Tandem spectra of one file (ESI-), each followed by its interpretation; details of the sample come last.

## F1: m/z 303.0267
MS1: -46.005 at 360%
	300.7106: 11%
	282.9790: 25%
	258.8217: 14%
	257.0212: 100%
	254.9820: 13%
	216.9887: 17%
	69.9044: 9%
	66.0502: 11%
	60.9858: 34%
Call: Neutral losses: CH2O2 to 257.0212. Ranked ion formulas (unconfirmed): C16H12ClO2S- (47% of fragment height). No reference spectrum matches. Retention time: 49 s.

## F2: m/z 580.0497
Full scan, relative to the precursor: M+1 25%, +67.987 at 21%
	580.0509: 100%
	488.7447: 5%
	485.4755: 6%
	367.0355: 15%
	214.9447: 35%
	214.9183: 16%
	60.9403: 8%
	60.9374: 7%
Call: Reads as inorganic or metal-containing ion. Retention time: 52 s.

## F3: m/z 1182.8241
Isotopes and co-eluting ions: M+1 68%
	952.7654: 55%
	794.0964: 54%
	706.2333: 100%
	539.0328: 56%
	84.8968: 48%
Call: Ion formula probably C62H108N11O11-. This ion alone may not settle the call. Some main peaks are unassigned, so the spectrum may be mixed. Retention time: 56 s.

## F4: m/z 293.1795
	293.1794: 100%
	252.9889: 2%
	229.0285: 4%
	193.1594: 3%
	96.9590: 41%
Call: Likely formula C14H30O4S ([M-H]-, ion C14H29O4S-). Retention time: 58 s.

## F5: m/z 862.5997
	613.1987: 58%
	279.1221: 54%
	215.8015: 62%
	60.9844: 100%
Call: Ion formula probably C49H85NO9P-. A better scan would help confirm this. The spectrum may be mixed. Retention time: 60 s.

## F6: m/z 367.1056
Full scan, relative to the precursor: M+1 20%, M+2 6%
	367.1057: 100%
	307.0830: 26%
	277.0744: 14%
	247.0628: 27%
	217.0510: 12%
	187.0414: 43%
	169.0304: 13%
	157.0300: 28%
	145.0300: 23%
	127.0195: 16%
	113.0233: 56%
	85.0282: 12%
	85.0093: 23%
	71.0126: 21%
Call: Neutral losses: C6H12O6 to 187.0414. Ranked ion formulas (unconfirmed): C18H15N4O5- (85% of fragment height). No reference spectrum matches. Retention time: 70 s.

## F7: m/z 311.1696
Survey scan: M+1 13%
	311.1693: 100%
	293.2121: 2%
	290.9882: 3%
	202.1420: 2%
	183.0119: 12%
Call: Likely formula C17H28O3S ([M-H]-, ion C17H27O3S-). Class: Benzene and substituted derivatives. A better scan would help confirm this. Retention time: 72 s.
Candidates for C17H28O3S [M-H]-, with the chance of each: C11-LAS, CCCCCCC(CCCC)c1ccc(S(=O)(=O)O)cc1: 6% | 4-undecan-3-ylbenzenesulfonic acid, CCCCCCCCC(CC)c1ccc(S(=O)(=O)O)cc1: 5% | 4-undecan-2-ylbenzenesulfonic acid, CCCCCCCCCC(C)c1ccc(S(=O)(=O)O)cc1: 3% | other: 86%
Peak assignments: 311.1693 precursor | 183.0119 C8H7O3S-

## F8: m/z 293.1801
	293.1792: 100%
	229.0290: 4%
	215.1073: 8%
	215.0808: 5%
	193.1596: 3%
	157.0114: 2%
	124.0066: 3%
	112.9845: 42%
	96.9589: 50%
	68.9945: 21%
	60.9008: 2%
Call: Ion formula C14H29O4S-; adduct and structure open. A better scan would help confirm this. The spectrum may be mixed. Retention time: 72 s.

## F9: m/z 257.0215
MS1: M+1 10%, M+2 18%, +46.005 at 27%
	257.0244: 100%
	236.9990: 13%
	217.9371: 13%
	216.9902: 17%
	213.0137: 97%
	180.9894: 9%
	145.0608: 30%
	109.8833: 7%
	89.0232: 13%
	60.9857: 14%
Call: Reads as nickel adduct ion (NiC6H16N2O3Cl-). A better scan would help confirm this. Retention time: 74 s.

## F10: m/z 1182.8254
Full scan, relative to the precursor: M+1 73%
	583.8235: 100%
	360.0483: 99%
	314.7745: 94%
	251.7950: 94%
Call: Ion formula probably C62H108N11O11-. This ion alone may not settle the call. Some main peaks are unassigned, so the spectrum may be mixed. Retention time: 81 s.

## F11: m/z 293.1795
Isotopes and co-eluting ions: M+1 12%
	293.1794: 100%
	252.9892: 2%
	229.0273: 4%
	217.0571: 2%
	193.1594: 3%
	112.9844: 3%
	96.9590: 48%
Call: Likely formula C14H30O4S ([M-H]-, ion C14H29O4S-). Retention time: 82 s.

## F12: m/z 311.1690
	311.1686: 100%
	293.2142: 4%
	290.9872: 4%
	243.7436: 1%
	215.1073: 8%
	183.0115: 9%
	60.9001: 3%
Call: Ion formula C17H27O3S-; adduct and structure open. A better scan would help confirm this. Retention time: 82 s.

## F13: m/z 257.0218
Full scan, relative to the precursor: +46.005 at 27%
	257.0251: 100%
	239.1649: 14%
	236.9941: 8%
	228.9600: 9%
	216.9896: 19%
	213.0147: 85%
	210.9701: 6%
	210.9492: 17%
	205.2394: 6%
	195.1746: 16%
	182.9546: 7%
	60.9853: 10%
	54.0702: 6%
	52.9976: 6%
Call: Reads as nickel adduct ion (NiC6H16N2O3Cl-). Retention time: 85 s.

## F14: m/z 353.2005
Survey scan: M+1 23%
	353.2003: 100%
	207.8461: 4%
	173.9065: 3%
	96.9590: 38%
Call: Ion formula C16H33O6S-; adduct and structure open. This ion alone may not settle the call. Retention time: 92 s.

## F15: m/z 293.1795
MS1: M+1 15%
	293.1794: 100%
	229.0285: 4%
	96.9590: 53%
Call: Likely formula C14H30O4S ([M-H]-, ion C14H29O4S-). Retention time: 94 s.

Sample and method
Source: Mus musculus
MS platform: Thermo Q Exactive HF-X Orbitrap
Sample: extract: water/methanol/MTBE liquid-liquid partition; strain: C57BL/6J; genotype: p53 K316P mutant; method: reversed phase C18 lipidomics, positive/negative switching; material: liver; chromatography: Reversed phase; Acquity BEH C18 (100 x 2.1mm, 1.7um)
Dataset: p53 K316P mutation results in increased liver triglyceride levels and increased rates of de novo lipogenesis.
